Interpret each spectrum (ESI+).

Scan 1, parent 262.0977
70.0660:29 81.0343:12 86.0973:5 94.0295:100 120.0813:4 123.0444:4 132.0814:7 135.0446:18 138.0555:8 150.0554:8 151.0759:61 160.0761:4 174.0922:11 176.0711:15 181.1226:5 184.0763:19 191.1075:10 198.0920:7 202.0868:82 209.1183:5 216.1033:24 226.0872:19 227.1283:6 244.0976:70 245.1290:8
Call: Low-mass fragments fit 138.0555 C7H8NO2+, 132.0814 C9H10N+, 94.0295 C5H4NO+, 81.0343 C5H5O+. Observed at 9.8 min.

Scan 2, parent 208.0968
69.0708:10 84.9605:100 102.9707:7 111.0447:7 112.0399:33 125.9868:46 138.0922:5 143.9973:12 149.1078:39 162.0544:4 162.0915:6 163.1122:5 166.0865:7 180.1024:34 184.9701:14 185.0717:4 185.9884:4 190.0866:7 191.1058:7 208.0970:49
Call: Ion formula C11H14NO3+; adduct and structure open. Some main peaks are unassigned, so the spectrum may be mixed. Observed at 9.8 min.

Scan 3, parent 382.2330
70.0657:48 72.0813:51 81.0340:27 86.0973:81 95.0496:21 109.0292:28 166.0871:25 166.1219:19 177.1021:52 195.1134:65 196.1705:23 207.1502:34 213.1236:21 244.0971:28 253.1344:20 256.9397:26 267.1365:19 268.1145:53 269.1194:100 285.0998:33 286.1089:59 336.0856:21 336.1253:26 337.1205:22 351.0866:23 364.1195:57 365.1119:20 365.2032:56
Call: Low-mass fragments fit 166.0871 C9H12NO2+, 109.0292 C6H5O2+, 95.0496 C6H7O+, 86.0973 C5H12N+, 81.0340 C5H5O+, 72.0813 C4H10N+, 70.0657 C4H8N+. Commonly read as 86.0973 (leucine or isoleucine immonium), 70.0657 (proline immonium), though other structures fit. Observed at 9.9 min.

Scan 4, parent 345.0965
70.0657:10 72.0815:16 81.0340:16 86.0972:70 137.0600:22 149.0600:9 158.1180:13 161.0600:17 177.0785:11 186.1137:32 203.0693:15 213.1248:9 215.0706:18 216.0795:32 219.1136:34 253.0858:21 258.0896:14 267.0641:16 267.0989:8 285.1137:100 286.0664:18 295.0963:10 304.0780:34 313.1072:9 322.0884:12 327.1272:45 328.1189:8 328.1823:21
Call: Low-mass fragments fit 158.1180 C8H16NO2+, 86.0972 C5H12N+, 81.0340 C5H5O+, 72.0815 C4H10N+, 70.0657 C4H8N+. Commonly read as 86.0972 (leucine or isoleucine immonium), though other structures fit. Observed at 9.9 min.

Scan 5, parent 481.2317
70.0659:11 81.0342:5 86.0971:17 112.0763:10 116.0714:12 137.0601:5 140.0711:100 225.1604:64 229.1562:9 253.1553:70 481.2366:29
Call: Low-mass fragments fit 140.0711 C7H10NO2+, 116.0714 C5H10NO2+, 112.0763 C6H10NO+, 86.0971 C5H12N+, 70.0659 C4H8N+. Commonly read as 86.0971 (leucine or isoleucine immonium), though other structures fit. Observed at 9.9 min.

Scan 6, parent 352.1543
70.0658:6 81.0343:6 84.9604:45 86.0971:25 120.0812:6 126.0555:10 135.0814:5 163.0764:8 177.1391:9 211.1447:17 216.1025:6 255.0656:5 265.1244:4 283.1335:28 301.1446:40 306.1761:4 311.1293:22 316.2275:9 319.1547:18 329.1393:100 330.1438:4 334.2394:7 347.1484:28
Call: Low-mass fragments fit 135.0814 C9H11O+, 126.0555 C6H8NO2+, 120.0812 C8H10N+, 86.0971 C5H12N+, 81.0343 C5H5O+, 70.0658 C4H8N+. Commonly read as 86.0971 (leucine or isoleucine immonium), though other structures fit. Observed at 9.9 min.

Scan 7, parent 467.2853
70.0659:37[C4H8N+] 72.0818:9[C4H10N+] 84.0449:7[C4H6NO+] 84.0811:9[C5H10N+] 86.0972:100[C5H12N+] 109.0290:7[C6H5O2+] 116.0712:12[C5H10NO2+] 126.0554:15[C6H8NO2+] 144.1023:30[C7H14NO2+] 173.9305:6 179.1180:7[C10H15N2O+] 183.1491:20[C10H19N2O+] 211.1450:93[C11H19N2O2+] 227.1175:7 239.1390:42[C12H19N2O3+] 259.1071:7 324.2283:8 354.1739:10 379.1696:10 421.2236:8 449.2022:10
Call: Ion formula probably C23H39N4O6+. Estimated probability 0.63. Observed at 9.9 min.

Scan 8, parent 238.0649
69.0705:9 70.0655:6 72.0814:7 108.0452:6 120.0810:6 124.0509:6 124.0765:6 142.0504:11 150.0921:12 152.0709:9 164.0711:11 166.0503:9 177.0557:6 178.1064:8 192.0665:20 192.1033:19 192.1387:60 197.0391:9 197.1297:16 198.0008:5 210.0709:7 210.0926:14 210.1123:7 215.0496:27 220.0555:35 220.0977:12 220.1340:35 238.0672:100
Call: Losses from the precursor: H2O to 220.0555, CO to 210.0709. Low-mass fragments fit 152.0709 C8H10NO2+, 150.0921 C9H12NO+, 124.0765 C7H10NO+, 124.0509 C5H6N3O+, 120.0810 C8H10N+, 108.0452 C6H6NO+, 72.0814 C4H10N+, 70.0655 C4H8N+, 69.0705 C5H9+. Observed at 9.9 min.

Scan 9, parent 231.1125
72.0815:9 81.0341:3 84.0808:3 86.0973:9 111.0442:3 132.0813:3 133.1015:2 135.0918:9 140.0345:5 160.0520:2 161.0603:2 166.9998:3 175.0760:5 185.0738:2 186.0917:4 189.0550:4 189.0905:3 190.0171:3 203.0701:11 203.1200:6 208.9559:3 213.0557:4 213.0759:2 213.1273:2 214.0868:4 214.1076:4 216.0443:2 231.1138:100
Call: Ion formula probably C13H15N2O2+. Observed at 9.9 min.

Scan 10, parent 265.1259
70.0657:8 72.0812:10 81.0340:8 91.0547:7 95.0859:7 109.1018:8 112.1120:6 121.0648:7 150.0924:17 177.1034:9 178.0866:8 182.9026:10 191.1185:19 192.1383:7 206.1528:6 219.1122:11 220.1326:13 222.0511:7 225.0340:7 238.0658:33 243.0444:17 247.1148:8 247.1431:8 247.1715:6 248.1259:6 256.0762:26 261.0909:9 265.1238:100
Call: Low-mass fragments fit 121.0648 C8H9O+, 109.1018 C8H13+, 95.0859 C7H11+, 91.0547 C7H7+, 81.0340 C5H5O+, 72.0812 C4H10N+, 70.0657 C4H8N+. Commonly read as 91.0547 (benzyl or tropylium), 70.0657 (proline immonium), though other structures fit. Observed at 9.9 min.

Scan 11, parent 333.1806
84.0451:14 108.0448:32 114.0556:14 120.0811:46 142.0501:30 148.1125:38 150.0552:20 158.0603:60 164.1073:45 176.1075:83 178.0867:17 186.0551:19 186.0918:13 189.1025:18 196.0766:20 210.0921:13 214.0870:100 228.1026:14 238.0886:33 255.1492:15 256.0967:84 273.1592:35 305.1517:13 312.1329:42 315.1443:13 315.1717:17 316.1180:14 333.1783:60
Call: Losses from the precursor: H2O to 315.1717, C2H4 to 305.1517. Low-mass fragments fit 164.1073 C10H14NO+, 158.0603 C10H8NO+, 150.0552 C8H8NO2+, 148.1125 C10H14N+, 142.0501 C6H8NO3+, 120.0811 C8H10N+, 114.0556 C5H8NO2+, 108.0448 C6H6NO+, 84.0451 C4H6NO+. Commonly read as 120.0811 (phenylalanine immonium), though other structures fit. Observed at 9.9 min.

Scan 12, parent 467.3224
61.9343:5 64.0850:6 70.0659:53[C4H8N+] 81.0336:7[C5H5O+] 86.0972:65[C5H12N+] 105.1062:6 110.0602:6[C6H8NO+] 116.0711:10[C5H10NO2+] 126.0552:16[C6H8NO2+] 144.1024:36[C7H14NO2+] 173.0930:11[C7H13N2O3+] 183.1489:37 211.1447:100[C11H19N2O2+] 212.0177:7 215.1192:8[C13H15N2O+] 226.1643:7 239.1400:38[C12H19N2O3+] 251.2710:6 257.1878:13[C13H25N2O3+] 270.1448:11 324.2264:7 354.1700:8 447.4528:6 461.1185:6
Call: C24H43N4O5+; most likely C24H42N4O5 as [M+H]+. No structure assigned. Estimated probability 0.88. Observed at 9.9 min.

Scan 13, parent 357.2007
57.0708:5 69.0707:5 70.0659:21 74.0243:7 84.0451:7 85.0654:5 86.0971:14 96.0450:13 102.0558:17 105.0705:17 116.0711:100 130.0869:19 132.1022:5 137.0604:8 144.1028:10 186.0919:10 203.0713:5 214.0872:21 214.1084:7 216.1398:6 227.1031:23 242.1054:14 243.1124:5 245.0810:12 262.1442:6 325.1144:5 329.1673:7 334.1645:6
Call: Low-mass fragments fit 144.1028 C7H14NO2+, 137.0604 C8H9O2+, 132.1022 C6H14NO2+, 130.0869 C6H12NO2+, 116.0711 C5H10NO2+, 105.0705 C8H9+, 102.0558 C4H8NO2+, 96.0450 C5H6NO+, 86.0971 C5H12N+, 85.0654 C5H9O+, 84.0451 C4H6NO+, 74.0243 C2H4NO2+, 70.0659 C4H8N+. Commonly read as 70.0659 (proline immonium), though other structures fit. Ranked ion formulas (unconfirmed): C17H29N2O6+, score 0.12. Observed at 9.9 min.

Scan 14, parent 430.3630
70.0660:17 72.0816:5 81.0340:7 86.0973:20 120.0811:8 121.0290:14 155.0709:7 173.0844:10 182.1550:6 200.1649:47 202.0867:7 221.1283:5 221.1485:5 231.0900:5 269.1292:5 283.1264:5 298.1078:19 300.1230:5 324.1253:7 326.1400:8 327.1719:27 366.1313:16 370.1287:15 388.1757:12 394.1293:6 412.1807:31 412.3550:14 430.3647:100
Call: Losses from the precursor: H2O to 412.3550. Low-mass fragments fit 155.0709 C8H11O3+, 120.0811 C8H10N+, 86.0973 C5H12N+, 81.0340 C5H5O+, 72.0816 C4H10N+. Commonly read as 120.0811 (phenylalanine immonium), 86.0973 (leucine or isoleucine immonium), though other structures fit. Observed at 9.9 min.

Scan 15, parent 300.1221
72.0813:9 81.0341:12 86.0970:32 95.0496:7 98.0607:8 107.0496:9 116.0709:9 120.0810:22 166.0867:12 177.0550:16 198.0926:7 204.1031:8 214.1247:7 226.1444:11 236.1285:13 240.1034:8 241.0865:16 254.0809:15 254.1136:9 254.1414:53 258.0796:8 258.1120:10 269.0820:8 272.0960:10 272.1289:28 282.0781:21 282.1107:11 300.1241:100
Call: Losses from the precursor: CO to 272.1289, CH5N to 269.0820, C2H2O to 258.1120, C2H6O to 254.0809. Low-mass fragments fit 120.0810 C8H10N+, 116.0709 C5H10NO2+, 107.0496 C7H7O+, 98.0607 C5H8NO+, 95.0496 C6H7O+, 86.0970 C5H12N+, 81.0341 C5H5O+, 72.0813 C4H10N+. Commonly read as 120.0810 (phenylalanine immonium), 86.0970 (leucine or isoleucine immonium), though other structures fit. Observed at 9.9 min.

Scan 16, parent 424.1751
70.0660:23[C4H8N+] 72.0814:9[C4H10N+] 81.0342:75[C5H5O+] 86.0971:29[C5H12N+] 105.9039:6 109.0292:9[C6H5O2+] 120.0816:19[C8H10N+] 139.0408:6 154.0869:9[C8H12NO2+] 173.9049:7 178.0870:20[C10H12NO2+] 188.1101:7 226.1088:12[C11H16NO4+ (loss of C13H10O2)] 244.1524:9 256.9414:17 265.1204:15 266.9852:8 267.1722:16 295.1459:8 344.1628:34[C20H24O5+•] 362.1788:10 364.1277:9 383.1758:9 388.1573:11[C24H22NO4+ (loss of 2 H2O)] 406.1696:50 424.1771:100[C24H26NO6+ precursor]
Call: Ion formula probably C24H26NO6+. Estimated probability 0.57. Observed at 10.0 min.

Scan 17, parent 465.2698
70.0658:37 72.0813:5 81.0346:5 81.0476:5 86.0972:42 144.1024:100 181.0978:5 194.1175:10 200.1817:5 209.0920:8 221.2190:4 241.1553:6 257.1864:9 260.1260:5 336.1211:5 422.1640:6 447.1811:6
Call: Low-mass fragments fit 144.1024 C7H14NO2+, 86.0972 C5H12N+, 72.0813 C4H10N+, 70.0658 C4H8N+. Commonly read as 86.0972 (leucine or isoleucine immonium), 70.0658 (proline immonium), though other structures fit. Observed at 10.0 min.

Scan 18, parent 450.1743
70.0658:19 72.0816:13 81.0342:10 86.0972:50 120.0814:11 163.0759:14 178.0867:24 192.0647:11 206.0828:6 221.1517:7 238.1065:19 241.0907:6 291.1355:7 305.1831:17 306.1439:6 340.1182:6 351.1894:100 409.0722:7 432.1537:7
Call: Low-mass fragments fit 120.0814 C8H10N+, 86.0972 C5H12N+, 81.0342 C5H5O+, 72.0816 C4H10N+, 70.0658 C4H8N+. Commonly read as 86.0972 (leucine or isoleucine immonium), 70.0658 (proline immonium), though other structures fit. Observed at 10.0 min.

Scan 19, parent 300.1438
60.0452:3[C2H6NO+] 69.0706:2[C5H9+] 70.0660:3[C4H8N+] 72.0816:2[C4H10N+] 75.0342:2 81.0342:3[C5H5O+] 81.0704:1[C6H9+] 86.0970:4[C5H12N+] 91.0547:1[C7H7+] 106.0505:4[C3H8NO3+ (loss of C11H14O3)] 120.0813:3[C8H10N+ (loss of C6H12O6)] 130.0656:5[C9H8N+ (loss of C5H14O6)] 180.1391:2[C11H18NO+ (loss of C3H4O5)] 204.0656:2[C11H10NO3+ (loss of C3H12O3)] 230.0831:2[C13H12NO3+ (loss of CH10O3)] 236.1302:2 241.0870:2 254.0828:3 254.1402:5[C13H20NO4+ (loss of CH2O2)] 255.0663:2 269.0826:2 272.0930:4 272.1297:10 282.0784:3 282.1140:2 283.0646:2 283.1021:2 300.1471:100[C14H22NO6+ precursor]
Call: Ion formula probably C14H22NO6+. Estimated probability 0.78. Observed at 10.0 min.

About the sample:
Source given for the study: cereal vinegar sediment (food)
Instrument: Q Exactive HF-X
Material: cereal vinegar sediment
Extract: 80% methanol
Method: positive mode, HSS T3, Q Exactive HF-X
Study: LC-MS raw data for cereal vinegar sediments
Tags: cereal vinegar sediment, LC-MS
